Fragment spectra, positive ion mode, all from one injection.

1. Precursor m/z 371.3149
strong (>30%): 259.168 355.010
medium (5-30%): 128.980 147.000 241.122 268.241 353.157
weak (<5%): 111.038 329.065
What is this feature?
Composition C22H43O4+; not identified further. A better scan would help confirm this. Some main peaks are unassigned, so the spectrum may be mixed. Observed at 6.4 min.

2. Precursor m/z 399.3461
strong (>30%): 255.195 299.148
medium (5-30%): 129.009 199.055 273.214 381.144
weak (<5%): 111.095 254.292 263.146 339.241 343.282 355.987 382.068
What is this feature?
Tentative composition C24H47O4+. Some main peaks are unassigned, so the spectrum may be mixed. Observed at 6.5 min.

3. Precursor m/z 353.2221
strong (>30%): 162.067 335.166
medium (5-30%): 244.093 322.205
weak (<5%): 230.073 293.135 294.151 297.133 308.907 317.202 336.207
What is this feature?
Composition C22H29N2O2+; not identified further. A better scan would help confirm this. Some main peaks are unassigned, so the spectrum may be mixed. Observed at 7.3 min.

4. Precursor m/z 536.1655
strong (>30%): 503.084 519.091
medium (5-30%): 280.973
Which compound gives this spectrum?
Reads as siloxane background ion. A better scan would help confirm this. Observed at 7.2 min.

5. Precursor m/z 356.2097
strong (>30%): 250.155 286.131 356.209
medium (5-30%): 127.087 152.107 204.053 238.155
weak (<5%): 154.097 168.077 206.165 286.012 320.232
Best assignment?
By mass alone: 152.107 C9H14NO+, 127.087 C6H11N2O+. Observed at 6.1 min.

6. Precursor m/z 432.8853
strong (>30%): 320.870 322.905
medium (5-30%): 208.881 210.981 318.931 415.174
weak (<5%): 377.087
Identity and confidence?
Reads as inorganic or metal-containing ion. Observed at 6.7 min.

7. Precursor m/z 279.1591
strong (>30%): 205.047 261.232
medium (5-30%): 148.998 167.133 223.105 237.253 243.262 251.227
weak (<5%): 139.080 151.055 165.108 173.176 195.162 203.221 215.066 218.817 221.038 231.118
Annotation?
Composition C16H23O4+; not identified further. A better scan would help confirm this. Some main peaks are unassigned, so the spectrum may be mixed. Observed at 7.0 min.

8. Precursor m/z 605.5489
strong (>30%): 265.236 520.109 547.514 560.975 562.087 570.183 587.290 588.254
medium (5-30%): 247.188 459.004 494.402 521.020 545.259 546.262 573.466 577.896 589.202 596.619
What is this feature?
Composition C39H73O4+; not identified further. A better scan would help confirm this. Some main peaks are unassigned, so the spectrum may be mixed. Observed at 6.6 min.

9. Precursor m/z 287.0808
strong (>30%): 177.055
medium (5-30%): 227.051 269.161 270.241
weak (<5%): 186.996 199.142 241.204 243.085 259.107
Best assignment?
Tentative composition C9H21O6P2+. A better scan would help confirm this. Some main peaks are unassigned, so the spectrum may be mixed. Observed at 7.1 min.

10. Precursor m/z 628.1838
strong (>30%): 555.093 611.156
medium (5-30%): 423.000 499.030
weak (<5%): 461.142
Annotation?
Losses from the precursor: NH3 to 611.156. Formula candidates: C23H38N3O13S2+ (score 0.23, explains 96%); C34H30NO11+ (score 0.16, explains 89%). Observed at 7.2 min.

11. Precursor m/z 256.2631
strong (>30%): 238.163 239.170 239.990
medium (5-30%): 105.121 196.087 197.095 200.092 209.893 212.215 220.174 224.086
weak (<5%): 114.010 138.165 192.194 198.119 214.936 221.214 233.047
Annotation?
Tentative composition C16H34NO+. Some main peaks are unassigned, so the spectrum may be mixed. Observed at 6.4 min.

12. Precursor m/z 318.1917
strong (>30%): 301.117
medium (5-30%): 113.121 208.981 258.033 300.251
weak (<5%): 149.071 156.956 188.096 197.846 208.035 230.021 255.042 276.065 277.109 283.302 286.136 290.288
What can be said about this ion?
Tentative composition C15H28NO6+. A better scan would help confirm this. Some main peaks are unassigned, so the spectrum may be mixed. Observed at 6.9 min.

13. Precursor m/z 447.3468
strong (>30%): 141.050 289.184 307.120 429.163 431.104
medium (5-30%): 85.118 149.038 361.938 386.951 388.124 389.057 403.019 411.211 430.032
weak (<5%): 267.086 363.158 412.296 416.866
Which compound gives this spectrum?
Tentative composition C28H47O4+. Some main peaks are unassigned, so the spectrum may be mixed. Observed at 6.7 min.

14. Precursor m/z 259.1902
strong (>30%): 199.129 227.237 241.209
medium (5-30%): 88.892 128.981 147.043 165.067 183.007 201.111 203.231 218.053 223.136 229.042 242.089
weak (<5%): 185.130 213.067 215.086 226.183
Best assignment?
Tentative composition C14H27O4+. A better scan would help confirm this. Some main peaks are unassigned, so the spectrum may be mixed. Observed at 6.6 min.

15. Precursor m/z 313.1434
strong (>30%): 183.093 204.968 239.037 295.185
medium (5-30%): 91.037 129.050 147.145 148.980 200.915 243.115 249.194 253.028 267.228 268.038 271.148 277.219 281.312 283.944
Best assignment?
Composition C19H21O4+; not identified further. A better scan would help confirm this. Some main peaks are unassigned, so the spectrum may be mixed. Observed at 6.6 min.

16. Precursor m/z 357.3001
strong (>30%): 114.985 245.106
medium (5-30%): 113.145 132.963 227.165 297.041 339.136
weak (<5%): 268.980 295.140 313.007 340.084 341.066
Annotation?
Composition C21H41O4+; not identified further. A better scan would help confirm this. Some main peaks are unassigned, so the spectrum may be mixed. Observed at 7.2 min.

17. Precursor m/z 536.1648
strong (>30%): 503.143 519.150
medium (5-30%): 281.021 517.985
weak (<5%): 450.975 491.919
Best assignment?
Reads as siloxane background ion. A better scan would help confirm this. Observed at 6.1 min.

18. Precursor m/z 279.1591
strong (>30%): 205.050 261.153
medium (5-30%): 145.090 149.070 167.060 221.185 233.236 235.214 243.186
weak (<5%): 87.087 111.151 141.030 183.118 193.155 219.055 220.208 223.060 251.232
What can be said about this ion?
Tentative composition C16H23O4+. Some main peaks are unassigned, so the spectrum may be mixed. Observed at 6.0 min.

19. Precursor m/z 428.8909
strong (>30%): 98.984 208.953 [C3H8Cl2O4P+]
medium (5-30%): 318.922 341.017 359.028
weak (<5%): 149.045 272.083 370.963 371.958
Identity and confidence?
[M+H]+ of C9H15Cl6O4P; probably Tris(1,3-dichloro-2-propyl) phosphate, O=P(OC(CCl)CCl)(OC(CCl)CCl)OC(CCl)CCl or a near isomer. Class: Organic phosphoric acids and derivatives. Observed at 6.1 min.
Structure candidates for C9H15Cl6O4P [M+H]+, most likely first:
  Tris(1,3-dichloro-2-propyl) phosphate, O=P(OC(CCl)CCl)(OC(CCl)CCl)OC(CCl)CCl (40%)
  other (60%)

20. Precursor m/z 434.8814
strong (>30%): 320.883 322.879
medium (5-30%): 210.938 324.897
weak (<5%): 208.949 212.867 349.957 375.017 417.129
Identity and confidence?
Reads as inorganic or metal-containing ion. A better scan would help confirm this. Observed at 6.4 min.

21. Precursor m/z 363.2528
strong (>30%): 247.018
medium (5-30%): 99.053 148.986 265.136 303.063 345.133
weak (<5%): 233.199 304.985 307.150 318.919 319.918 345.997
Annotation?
Tentative composition C22H35O4+. A better scan would help confirm this. Some main peaks are unassigned, so the spectrum may be mixed. Observed at 7.0 min.

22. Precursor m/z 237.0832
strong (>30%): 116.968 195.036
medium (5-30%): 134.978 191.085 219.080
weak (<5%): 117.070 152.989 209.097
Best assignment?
Likely calcium adduct ion: CaC8H21O3S+. A better scan would help confirm this. Observed at 6.8 min.

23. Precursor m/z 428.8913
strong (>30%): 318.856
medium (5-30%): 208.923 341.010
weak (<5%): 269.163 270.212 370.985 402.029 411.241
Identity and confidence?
Composition C9H16Cl6O4P+; not identified further. A better scan would help confirm this. Observed at 7.2 min.

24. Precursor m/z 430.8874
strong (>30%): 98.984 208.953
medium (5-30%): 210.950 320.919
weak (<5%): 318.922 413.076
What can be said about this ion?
Reads as inorganic or metal-containing ion. Observed at 6.4 min.

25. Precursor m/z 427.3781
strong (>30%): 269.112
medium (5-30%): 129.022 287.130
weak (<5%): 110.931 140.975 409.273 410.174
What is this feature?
Composition C26H51O4+; not identified further. A better scan would help confirm this. Some main peaks are unassigned, so the spectrum may be mixed. Observed at 6.7 min.

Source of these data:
Sample origin: Homo sapiens
Acquired on: LTQ Orbitrap Velos
Preparation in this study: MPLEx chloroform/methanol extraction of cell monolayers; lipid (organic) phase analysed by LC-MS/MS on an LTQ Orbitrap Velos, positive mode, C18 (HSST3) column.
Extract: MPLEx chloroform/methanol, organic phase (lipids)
Treatment: pandemic H1N1 influenza virus (Cal04)
Strain: Calu-3
Time: 24 h
Material: cultured lung cells, lipid extract
Method: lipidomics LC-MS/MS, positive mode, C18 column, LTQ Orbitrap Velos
Study: Human Calu-3 cell lipidome response to H1N1
MassIVE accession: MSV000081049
